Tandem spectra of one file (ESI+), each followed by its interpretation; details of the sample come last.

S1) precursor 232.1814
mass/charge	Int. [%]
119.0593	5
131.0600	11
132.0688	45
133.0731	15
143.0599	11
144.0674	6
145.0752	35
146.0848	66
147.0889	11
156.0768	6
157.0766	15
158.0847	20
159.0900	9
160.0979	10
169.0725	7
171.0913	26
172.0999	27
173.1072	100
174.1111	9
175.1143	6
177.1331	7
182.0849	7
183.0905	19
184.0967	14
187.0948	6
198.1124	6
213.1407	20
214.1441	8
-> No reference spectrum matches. Ranked ion formulas (unconfirmed): C14H22N3+ (58% of fragment height). Mass differences fit C3H9N to 173.1072. Elutes at 4.7 min.

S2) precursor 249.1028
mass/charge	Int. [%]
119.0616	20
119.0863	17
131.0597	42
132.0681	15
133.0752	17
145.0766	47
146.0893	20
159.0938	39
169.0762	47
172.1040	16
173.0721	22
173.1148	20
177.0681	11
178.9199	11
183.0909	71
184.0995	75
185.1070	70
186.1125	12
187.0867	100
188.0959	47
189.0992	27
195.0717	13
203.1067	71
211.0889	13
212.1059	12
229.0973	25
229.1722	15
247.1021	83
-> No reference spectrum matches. No confident formula. Mass differences fit HF to 229.0973, 3 H2O to 195.0717. Elutes at 4.1 min.

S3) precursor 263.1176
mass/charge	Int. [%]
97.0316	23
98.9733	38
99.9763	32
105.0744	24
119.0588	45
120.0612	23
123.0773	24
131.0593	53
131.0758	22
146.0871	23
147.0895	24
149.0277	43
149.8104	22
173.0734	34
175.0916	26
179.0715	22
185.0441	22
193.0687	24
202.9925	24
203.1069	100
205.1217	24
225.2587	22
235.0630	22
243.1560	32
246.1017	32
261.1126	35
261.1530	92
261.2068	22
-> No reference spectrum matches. No confident formula. Mass differences fit C5H8O4 to 131.0758. Elutes at 4.9 min.

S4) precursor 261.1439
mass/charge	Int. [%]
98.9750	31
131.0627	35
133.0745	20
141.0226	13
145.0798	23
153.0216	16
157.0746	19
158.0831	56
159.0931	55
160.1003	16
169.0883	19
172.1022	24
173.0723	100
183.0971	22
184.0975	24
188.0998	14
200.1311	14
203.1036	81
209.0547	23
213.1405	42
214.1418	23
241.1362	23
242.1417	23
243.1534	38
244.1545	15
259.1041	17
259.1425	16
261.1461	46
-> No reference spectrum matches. Ranked ion formulas (unconfirmed): C11H21N2O5+ (50% of fragment height). Mass differences fit CH4S to 213.1405, C6H6 to 183.0971. Elutes at 4.8 min.

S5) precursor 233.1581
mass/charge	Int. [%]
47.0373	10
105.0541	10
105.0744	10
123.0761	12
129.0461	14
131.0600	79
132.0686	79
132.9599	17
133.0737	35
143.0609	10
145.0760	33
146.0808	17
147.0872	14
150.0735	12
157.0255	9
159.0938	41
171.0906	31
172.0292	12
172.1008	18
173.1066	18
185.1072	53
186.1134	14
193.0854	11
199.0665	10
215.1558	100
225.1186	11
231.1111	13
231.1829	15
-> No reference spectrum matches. No confident formula. Low-mass fragments fit 146.0808 C6H12NO3+. Elutes at 4.2 min.

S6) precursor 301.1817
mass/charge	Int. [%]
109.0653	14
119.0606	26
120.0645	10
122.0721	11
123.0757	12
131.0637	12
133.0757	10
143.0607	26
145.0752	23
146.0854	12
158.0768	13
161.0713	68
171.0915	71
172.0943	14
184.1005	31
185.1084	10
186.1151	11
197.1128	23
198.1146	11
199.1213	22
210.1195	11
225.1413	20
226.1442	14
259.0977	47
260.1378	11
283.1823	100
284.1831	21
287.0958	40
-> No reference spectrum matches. No confident formula. Mass differences fit C3H9NO2 to 210.1195. Elutes at 4.6 min.

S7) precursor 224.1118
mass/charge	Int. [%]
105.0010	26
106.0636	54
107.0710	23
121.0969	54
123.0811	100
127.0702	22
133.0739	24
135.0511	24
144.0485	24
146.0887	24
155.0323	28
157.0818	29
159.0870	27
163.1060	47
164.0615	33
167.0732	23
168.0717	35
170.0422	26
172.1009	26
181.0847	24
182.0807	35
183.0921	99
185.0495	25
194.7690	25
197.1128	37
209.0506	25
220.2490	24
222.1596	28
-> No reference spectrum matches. No confident formula. Low-mass fragments fit 163.1060 C6H15N2O3+. Elutes at 4.2 min.

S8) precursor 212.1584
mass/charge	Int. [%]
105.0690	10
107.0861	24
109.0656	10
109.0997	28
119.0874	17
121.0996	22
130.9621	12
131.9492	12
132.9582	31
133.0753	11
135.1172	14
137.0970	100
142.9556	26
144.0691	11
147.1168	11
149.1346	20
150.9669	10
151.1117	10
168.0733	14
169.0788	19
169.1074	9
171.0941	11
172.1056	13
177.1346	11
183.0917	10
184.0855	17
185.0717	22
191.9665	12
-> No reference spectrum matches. No confident formula. Elutes at 4.6 min.

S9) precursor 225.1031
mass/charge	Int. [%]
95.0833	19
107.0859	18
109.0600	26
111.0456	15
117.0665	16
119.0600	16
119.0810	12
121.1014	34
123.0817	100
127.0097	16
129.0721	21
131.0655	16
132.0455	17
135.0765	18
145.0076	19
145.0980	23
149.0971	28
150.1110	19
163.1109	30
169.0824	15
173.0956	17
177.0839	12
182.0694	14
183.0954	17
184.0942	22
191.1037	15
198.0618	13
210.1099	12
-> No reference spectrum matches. Ranked ion formulas (unconfirmed): C12H18O2P+ (41% of fragment height). Low-mass fragments fit 150.1110 C6H16NO3+. Elutes at 4.8 min.

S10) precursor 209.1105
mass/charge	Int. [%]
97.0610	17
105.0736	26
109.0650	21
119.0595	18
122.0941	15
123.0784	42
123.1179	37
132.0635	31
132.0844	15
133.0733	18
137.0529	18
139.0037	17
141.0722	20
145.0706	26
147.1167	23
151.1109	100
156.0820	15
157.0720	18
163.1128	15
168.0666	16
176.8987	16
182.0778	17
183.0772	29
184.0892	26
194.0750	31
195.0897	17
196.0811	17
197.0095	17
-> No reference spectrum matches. No confident formula. Low-mass fragments fit 123.1179 C9H15+. Elutes at 4.7 min.

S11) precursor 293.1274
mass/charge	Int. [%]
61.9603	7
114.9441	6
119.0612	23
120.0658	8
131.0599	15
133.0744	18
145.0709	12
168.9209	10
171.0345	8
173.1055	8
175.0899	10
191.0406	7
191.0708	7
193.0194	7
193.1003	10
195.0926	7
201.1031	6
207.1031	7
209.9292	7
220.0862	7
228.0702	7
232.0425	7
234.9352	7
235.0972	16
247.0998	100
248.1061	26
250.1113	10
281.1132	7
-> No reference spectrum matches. Ranked ion formulas (unconfirmed): C18H17N2O2+ (68% of fragment height). If right, neutral C18H16N2O2, [M+H]+. Assuming C18H17N2O2+: fragments: 201.1031 C12H13N2O+, 195.0926 C13H11N2+, 193.1003 C15H13+, 173.1055 C11H13N2+, 133.0744 C8H9N2+, 119.0612 C7H7N2+. Elutes at 4.3 min.

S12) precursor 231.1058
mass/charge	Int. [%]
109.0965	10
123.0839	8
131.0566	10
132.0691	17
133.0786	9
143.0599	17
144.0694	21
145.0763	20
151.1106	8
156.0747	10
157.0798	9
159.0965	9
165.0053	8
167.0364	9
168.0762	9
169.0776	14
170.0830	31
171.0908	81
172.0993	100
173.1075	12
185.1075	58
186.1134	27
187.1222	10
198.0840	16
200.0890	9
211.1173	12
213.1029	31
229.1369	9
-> Probably not a sample metabolite as such: calcium adduct ion, CaC13H19O+. Confidence 0.54. Elutes at 4.5 min.

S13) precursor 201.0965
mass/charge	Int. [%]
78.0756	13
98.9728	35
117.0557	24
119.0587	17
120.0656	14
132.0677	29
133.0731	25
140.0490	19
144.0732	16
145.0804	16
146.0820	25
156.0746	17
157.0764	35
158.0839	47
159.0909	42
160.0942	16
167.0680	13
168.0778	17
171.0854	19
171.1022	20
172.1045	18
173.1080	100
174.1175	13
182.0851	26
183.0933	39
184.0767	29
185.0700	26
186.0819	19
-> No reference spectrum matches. No confident formula. Mass differences fit CH2O to 171.0854, CH3NO to 156.0746. Elutes at 4.3 min.

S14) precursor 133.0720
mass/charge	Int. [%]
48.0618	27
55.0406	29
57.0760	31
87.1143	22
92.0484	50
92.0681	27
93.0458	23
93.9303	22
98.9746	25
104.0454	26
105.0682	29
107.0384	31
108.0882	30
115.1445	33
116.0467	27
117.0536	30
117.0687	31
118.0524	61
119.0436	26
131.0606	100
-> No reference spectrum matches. No confident formula. Mass differences fit NH3 to 116.0467. Low-mass fragments fit 117.0536 C5H9O3+. Elutes at 4.1 min.

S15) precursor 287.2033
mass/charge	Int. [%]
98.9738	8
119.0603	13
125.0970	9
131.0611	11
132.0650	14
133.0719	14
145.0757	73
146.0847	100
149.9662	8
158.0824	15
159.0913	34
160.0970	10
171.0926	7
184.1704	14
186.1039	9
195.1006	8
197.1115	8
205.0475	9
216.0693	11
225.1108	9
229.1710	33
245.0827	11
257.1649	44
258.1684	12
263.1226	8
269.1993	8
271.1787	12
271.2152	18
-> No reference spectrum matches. No confident formula. Elutes at 4.0 min.

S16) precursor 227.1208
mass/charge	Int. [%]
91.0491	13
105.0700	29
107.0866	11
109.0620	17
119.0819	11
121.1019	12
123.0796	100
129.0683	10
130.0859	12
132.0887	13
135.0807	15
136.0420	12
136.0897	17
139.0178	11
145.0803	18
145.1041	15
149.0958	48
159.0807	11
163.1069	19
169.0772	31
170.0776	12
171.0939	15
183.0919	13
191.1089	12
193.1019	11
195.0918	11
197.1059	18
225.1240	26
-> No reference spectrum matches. No confident formula. Mass differences fit CH2O2 + H2O to 163.1069. Low-mass fragments fit 121.1019 C9H13+, 107.0866 C8H11+. Elutes at 4.2 min.

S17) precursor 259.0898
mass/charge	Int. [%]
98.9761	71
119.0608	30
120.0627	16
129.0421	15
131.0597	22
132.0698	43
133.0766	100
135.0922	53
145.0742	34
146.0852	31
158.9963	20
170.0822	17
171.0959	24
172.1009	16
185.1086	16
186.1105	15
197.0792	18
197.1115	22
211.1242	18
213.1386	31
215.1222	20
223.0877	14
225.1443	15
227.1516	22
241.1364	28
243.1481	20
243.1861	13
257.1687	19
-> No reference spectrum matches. Ranked ion formulas (unconfirmed): C14H15N2OS+ (61% of fragment height). Elutes at 4.1 min.

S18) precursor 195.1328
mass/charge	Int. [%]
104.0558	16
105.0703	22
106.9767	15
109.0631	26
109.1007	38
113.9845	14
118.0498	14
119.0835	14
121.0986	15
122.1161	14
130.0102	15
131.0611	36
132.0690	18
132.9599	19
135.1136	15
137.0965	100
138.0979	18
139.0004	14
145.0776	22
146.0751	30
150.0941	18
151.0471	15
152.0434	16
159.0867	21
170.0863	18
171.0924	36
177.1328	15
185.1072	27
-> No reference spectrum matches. No confident formula. Mass differences fit C2H4O2 to 135.1136. Elutes at 4.6 min.

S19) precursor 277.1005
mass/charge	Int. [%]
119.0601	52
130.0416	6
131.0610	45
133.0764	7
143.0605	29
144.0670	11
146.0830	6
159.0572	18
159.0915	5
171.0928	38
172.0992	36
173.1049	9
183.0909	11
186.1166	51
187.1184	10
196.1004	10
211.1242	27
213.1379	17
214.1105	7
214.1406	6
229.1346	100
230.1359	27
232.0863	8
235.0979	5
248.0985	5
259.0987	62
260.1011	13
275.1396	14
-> Probably not a sample metabolite as such: calcium adduct ion, CaC16H17N2+. Confidence 0.59. Elutes at 4.4 min.

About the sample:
Instrument: impact
Preparation in this study: Sea surface water extracted on C18 or carbon solid phase; aerosol collected as sea spray; injections of 5-20 uL; reversed-phase LC on Bruker maXis Impact QTOF.
Sample metadata: method: injection 10 uL; material: sea spray aerosol; extract: aerosol headspace collection
Project: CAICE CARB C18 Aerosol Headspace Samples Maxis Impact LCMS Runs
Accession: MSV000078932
